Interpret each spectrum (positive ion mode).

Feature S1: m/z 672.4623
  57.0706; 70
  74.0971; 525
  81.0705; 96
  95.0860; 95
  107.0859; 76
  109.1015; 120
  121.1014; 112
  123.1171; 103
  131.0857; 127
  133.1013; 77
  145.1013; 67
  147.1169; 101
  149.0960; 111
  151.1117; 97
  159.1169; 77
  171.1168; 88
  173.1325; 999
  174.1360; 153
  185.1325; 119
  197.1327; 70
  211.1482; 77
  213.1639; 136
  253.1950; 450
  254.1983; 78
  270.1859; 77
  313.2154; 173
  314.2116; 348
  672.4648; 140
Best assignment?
Small ions: 151.1117 C10H15O+, 149.0960 C10H13O+, 109.1015 C8H13+, 107.0859 C8H11+, 95.0860 C7H11+. No confident formula. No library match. Observed at 10.8 min.

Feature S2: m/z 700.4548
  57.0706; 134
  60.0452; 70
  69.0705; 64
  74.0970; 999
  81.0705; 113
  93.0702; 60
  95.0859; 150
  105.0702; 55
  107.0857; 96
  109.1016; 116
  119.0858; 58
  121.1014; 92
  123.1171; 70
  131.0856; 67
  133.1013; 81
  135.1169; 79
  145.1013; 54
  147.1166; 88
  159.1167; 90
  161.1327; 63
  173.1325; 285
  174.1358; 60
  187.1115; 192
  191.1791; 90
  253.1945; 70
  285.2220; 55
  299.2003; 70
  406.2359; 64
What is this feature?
Small ions: 119.0858 C9H11+, 109.1016 C8H13+, 107.0857 C8H11+, 105.0702 C8H9+, 95.0859 C7H11+, 93.0702 C7H9+. No confident formula. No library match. Observed at 10.8 min.

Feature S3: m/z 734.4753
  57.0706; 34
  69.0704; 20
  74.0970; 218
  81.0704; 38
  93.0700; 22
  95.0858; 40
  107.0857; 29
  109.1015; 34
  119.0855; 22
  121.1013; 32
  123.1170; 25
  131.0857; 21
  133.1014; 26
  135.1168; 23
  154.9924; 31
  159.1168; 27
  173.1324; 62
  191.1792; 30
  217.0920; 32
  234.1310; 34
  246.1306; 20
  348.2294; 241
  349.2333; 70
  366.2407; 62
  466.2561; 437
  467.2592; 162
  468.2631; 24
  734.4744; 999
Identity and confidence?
Small ions: 119.0855 C9H11+, 109.1015 C8H13+, 107.0857 C8H11+, 95.0858 C7H11+, 81.0704 C6H9+. No confident formula. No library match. Observed at 10.8 min.

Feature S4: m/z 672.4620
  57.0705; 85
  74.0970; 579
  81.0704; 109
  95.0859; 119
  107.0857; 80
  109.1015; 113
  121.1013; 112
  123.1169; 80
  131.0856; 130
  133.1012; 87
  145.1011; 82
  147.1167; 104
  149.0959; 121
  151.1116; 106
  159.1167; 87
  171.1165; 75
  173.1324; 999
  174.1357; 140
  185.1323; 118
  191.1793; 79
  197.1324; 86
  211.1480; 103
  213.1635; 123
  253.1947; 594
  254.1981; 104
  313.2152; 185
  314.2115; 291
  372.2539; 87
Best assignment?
Formula candidates: C43H62NO5+ 0.57. Under C43H62NO5+: main product ions: 372.2539 C23H34NO3+, 314.2115 C20H28NO2+, 253.1947 C19H25+, 213.1635 C16H21+, 211.1480 C16H19+, 197.1324 C15H17+, 191.1793 C14H23+, 151.1116 C10H15O+, 149.0959 C10H13O+, 109.1015 C8H13+, 107.0857 C8H11+, 95.0859 C7H11+, 81.0704 C6H9+, 74.0970 C4H12N+, 57.0705 C4H9+. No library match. Observed at 10.9 min.

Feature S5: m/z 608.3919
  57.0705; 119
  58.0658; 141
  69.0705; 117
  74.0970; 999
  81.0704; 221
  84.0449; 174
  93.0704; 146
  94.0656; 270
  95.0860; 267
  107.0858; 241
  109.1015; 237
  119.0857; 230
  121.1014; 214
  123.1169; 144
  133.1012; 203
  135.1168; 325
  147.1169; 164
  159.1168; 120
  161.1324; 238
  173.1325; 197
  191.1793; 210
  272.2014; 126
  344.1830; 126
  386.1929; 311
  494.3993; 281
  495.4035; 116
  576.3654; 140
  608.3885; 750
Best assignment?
Neutral losses: CH4O to 576.3654. Small ions: 119.0857 C9H11+, 109.1015 C8H13+, 107.0858 C8H11+, 95.0860 C7H11+, 94.0656 C6H8N+, 93.0704 C7H9+, 84.0449 C4H6NO+, 81.0704 C6H9+. Often a marker: 84.0449 (glutamate or glutamine fragment); isomers are possible. No confident formula. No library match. Observed at 10.8 min.

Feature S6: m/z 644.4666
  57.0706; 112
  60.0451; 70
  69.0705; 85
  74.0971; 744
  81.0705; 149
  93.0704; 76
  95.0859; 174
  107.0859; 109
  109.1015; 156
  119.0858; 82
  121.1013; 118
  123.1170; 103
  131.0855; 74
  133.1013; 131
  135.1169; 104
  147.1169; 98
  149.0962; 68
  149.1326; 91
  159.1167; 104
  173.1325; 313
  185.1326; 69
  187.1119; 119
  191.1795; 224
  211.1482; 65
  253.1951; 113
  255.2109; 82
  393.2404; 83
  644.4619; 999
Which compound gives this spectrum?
Small ions: 149.0962 C10H13O+, 119.0858 C9H11+, 109.1015 C8H13+, 107.0859 C8H11+, 95.0859 C7H11+, 93.0704 C7H9+. No confident formula. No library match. Observed at 10.8 min.

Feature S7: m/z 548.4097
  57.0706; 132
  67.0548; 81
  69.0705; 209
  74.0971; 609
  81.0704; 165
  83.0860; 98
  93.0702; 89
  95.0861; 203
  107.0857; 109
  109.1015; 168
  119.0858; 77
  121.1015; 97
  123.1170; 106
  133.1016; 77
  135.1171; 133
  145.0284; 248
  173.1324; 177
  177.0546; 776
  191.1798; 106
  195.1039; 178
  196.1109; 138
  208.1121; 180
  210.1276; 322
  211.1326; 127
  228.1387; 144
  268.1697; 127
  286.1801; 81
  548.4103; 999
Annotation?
Small ions: 119.0858 C9H11+, 109.1015 C8H13+, 107.0857 C8H11+, 95.0861 C7H11+, 93.0702 C7H9+, 83.0860 C6H11+, 81.0704 C6H9+. No confident formula. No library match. Observed at 10.8 min.

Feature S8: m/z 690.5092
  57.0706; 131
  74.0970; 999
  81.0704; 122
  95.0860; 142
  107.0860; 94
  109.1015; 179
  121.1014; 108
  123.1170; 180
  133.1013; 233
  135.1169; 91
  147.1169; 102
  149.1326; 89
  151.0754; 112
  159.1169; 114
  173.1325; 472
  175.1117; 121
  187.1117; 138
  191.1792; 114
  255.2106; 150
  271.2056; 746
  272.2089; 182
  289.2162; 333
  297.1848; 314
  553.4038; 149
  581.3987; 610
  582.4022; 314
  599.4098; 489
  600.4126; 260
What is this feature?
Tentative composition C44H68NO5+. This scan alone may not settle the call. Observed at 10.8 min.
Assigned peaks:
- 57.0706: C4H9+
- 81.0704: C6H9+
- 95.0860: C7H11+
- 107.0860: C8H11+
- 109.1015: C8H13+
- 151.0754: C9H11O2+
- 175.1117: C12H15O+
- 187.1117: C13H15O+
- 191.1792: C14H23+
- 255.2106: C19H27+
- 271.2056: C19H27O+
- 289.2162: C19H29O2+
- 297.1848: C20H25O2+

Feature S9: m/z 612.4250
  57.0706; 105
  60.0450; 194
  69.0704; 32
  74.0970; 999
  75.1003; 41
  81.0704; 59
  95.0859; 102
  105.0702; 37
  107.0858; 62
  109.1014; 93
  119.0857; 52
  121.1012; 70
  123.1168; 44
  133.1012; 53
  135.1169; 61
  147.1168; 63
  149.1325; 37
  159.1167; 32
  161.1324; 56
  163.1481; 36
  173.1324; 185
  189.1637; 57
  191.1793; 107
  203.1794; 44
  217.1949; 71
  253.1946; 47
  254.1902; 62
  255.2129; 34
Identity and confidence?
Tentative composition C35H59NNaO6+. Another ion of the same compound would help confirm this. Observed at 10.9 min.
Assigned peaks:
- 57.0706: C4H9+
- 60.0450: C2H6NO+
- 74.0970: C4H12N+
- 81.0704: C6H9+
- 95.0859: C7H11+
- 107.0858: C8H11+
- 109.1014: C8H13+
- 119.0857: C9H11+
- 189.1637: C14H21+
- 191.1793: C14H23+
- 203.1794: C15H23+
- 217.1949: C16H25+
- 253.1946: C19H25+
- 254.1902: C18H24N+

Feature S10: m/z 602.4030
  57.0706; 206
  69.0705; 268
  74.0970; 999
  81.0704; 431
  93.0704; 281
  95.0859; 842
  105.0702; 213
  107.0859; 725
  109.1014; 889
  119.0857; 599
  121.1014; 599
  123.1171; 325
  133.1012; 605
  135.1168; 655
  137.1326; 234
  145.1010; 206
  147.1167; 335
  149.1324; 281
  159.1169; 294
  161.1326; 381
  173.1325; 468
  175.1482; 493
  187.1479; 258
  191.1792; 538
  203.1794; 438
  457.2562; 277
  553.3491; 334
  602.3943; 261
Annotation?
Small ions: 137.1326 C10H17+, 119.0857 C9H11+, 109.1014 C8H13+, 107.0859 C8H11+, 105.0702 C8H9+, 95.0859 C7H11+, 93.0704 C7H9+. No confident formula. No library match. Observed at 10.7 min.

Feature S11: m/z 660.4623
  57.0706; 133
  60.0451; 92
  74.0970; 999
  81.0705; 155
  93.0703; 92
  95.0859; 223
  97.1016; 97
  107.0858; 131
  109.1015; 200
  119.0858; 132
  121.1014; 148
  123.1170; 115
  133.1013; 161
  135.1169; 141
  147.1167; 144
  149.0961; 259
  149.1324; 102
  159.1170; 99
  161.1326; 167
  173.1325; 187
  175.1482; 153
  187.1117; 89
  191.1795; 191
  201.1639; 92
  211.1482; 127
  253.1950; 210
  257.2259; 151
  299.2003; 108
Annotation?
Small ions: 149.0961 C10H13O+, 119.0858 C9H11+, 109.1015 C8H13+, 107.0858 C8H11+, 97.1016 C7H13+, 95.0859 C7H11+, 93.0703 C7H9+. No confident formula. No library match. Observed at 10.8 min.

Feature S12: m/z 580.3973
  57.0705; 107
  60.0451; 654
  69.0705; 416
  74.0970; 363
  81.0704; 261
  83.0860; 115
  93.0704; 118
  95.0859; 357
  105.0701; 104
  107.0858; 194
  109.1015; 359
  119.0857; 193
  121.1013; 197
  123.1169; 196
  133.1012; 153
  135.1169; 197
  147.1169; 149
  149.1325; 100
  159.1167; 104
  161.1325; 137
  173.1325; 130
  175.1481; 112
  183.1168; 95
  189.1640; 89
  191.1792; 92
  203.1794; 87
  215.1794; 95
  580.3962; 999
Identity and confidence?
Small ions: 119.0857 C9H11+, 109.1015 C8H13+, 107.0858 C8H11+, 105.0701 C8H9+, 95.0859 C7H11+, 93.0704 C7H9+, 83.0860 C6H11+, 81.0704 C6H9+. No confident formula. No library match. Observed at 10.8 min.

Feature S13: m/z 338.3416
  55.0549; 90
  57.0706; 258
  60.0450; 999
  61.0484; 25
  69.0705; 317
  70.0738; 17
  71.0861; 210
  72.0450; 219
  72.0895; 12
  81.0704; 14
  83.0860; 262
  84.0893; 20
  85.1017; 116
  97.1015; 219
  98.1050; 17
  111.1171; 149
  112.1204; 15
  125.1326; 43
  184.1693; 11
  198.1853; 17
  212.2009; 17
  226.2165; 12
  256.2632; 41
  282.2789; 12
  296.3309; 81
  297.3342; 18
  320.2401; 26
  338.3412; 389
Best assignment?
C22H44NO+; most likely C22H43NO as [M+H]+. No structure assigned. Observed at 10.8 min.
Assigned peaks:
- 55.0549: C4H7+
- 57.0706: C4H9+
- 60.0450: C2H6NO+
- 69.0705: C5H9+
- 71.0861: C5H11+
- 72.0450: C3H6NO+
- 83.0860: C6H11+
- 85.1017: C6H13+
- 97.1015: C7H13+
- 111.1171: C8H15+
- 125.1326: C9H17+
- 256.2632: C16H34NO+ (C6H10 lost)
- 296.3309: C20H42N+ (C2H2O lost)
- 338.3412: C22H44NO+ precursor
Chance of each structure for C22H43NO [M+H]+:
- N-[(E,7R,11R)-3,7,11,15-tetramethylhexadec-2-enyl]acetamide, CC(=O)NCC=C(C)CCCC(C)CCCC(C)CCCC(C)C: 28%
- CCCCCCCCC=CCCCCCCCCCCNC(C)=O (in silico): 8%
- something else: 64%

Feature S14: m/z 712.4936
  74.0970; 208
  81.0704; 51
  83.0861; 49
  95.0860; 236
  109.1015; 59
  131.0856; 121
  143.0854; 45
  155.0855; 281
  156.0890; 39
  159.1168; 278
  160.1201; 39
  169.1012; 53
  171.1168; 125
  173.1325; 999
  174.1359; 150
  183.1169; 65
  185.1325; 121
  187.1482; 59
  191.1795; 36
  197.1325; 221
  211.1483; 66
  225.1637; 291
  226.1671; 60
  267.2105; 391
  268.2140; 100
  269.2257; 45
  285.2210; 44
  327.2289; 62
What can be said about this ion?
Small ions: 169.1012 C13H13+, 155.0855 C12H11+, 109.1015 C8H13+, 95.0860 C7H11+, 81.0704 C6H9+. Formula candidates: C46H66NO5+ 0.39. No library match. Observed at 10.8 min.

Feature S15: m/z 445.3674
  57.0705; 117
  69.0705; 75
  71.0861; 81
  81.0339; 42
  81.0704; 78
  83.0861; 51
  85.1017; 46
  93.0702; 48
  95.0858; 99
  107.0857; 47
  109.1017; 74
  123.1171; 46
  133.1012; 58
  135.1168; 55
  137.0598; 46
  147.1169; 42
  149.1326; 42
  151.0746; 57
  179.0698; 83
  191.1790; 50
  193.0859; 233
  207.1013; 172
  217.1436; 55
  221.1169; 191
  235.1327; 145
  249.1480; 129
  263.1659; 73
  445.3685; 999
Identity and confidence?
Tentative composition C29H49O3+. Observed at 10.8 min.
Assigned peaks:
- 57.0705: C4H9+
- 69.0705: C5H9+
- 71.0861: C5H11+
- 81.0339: C5H5O+
- 81.0704: C6H9+
- 83.0861: C6H11+
- 85.1017: C6H13+
- 93.0702: C7H9+
- 95.0858: C7H11+
- 107.0857: C8H11+
- 109.1017: C8H13+
- 137.0598: C8H9O2+
- 151.0746: C9H11O2+
- 179.0698: C10H11O3+
- 191.1790: C14H23+
- 193.0859: C11H13O3+
- 207.1013: C12H15O3+
- 221.1169: C13H17O3+
- 235.1327: C14H19O3+
- 249.1480: C15H21O3+
- 445.3685: C29H49O3+ precursor

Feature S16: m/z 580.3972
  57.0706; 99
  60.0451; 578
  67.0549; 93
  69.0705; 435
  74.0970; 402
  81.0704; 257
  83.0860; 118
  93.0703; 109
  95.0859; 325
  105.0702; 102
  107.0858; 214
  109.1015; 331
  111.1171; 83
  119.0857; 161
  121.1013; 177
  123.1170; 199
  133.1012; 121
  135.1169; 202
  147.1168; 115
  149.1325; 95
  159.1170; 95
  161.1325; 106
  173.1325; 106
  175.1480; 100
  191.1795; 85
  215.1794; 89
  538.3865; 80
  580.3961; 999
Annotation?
Neutral losses: C2H2O to 538.3865. Small ions: 119.0857 C9H11+, 111.1171 C8H15+, 109.1015 C8H13+, 107.0858 C8H11+, 105.0702 C8H9+, 95.0859 C7H11+, 93.0703 C7H9+, 83.0860 C6H11+, 81.0704 C6H9+. No confident formula. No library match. Observed at 10.8 min.

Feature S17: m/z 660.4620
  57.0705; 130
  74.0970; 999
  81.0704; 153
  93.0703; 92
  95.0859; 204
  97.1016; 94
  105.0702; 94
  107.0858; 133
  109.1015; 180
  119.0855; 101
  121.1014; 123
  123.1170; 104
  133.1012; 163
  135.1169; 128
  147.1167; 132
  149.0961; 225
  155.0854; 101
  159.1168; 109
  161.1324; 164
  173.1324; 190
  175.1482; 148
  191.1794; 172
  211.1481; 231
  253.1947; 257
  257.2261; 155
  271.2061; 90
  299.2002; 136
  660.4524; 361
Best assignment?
Tentative composition C40H63NNaO5+. Another ion of the same compound would help confirm this. Observed at 10.9 min.
Assigned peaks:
- 57.0705: C4H9+
- 74.0970: C4H12N+
- 81.0704: C6H9+
- 93.0703: C7H9+
- 95.0859: C7H11+
- 97.1016: C7H13+
- 105.0702: C8H9+
- 107.0858: C8H11+
- 109.1015: C8H13+
- 119.0855: C9H11+
- 149.0961: C10H13O+
- 155.0854: C12H11+
- 175.1482: C13H19+
- 191.1794: C14H23+
- 211.1481: C16H19+
- 253.1947: C19H25+
- 257.2261: C19H29+
- 271.2061: C19H27O+
- 299.2002: C20H27O2+

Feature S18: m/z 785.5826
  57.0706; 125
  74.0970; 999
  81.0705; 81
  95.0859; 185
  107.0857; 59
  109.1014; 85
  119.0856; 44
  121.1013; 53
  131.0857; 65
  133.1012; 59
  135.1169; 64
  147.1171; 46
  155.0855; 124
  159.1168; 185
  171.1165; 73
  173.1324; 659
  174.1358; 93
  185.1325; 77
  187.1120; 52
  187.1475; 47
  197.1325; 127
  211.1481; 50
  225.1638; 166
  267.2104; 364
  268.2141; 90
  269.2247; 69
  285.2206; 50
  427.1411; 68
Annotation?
Small ions: 155.0855 C12H11+, 109.1014 C8H13+, 107.0857 C8H11+, 95.0859 C7H11+. No confident formula. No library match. Observed at 10.9 min.

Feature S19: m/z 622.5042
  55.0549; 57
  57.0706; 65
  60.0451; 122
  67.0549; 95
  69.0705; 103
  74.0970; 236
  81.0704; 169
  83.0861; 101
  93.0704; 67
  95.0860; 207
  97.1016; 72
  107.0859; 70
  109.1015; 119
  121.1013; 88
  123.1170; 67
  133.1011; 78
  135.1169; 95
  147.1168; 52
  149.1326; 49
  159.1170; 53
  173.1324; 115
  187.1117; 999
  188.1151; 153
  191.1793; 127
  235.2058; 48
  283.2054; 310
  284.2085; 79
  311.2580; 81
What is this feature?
Formula candidates: C37H68NO6+ 0.58. Under C37H68NO6+: fragments: 311.2580 C19H35O3+, 283.2054 C20H27O+, 235.2058 C16H27O+, 191.1793 C14H23+, 187.1117 C13H15O+, 109.1015 C8H13+, 107.0859 C8H11+, 97.1016 C7H13+, 95.0860 C7H11+, 93.0704 C7H9+, 83.0861 C6H11+, 81.0704 C6H9+, 69.0705 C5H9+, 67.0549 C5H7+, 57.0706 C4H9+, 55.0549 C4H7+. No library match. Observed at 10.9 min.

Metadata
Source given for the study: environmental samples
MS platform: Q Exactive HF
Preparation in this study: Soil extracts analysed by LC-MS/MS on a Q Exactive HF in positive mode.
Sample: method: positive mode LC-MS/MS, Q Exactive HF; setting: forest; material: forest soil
Title: Tuebingen Forest Soil Meta-Metabolome
MassIVE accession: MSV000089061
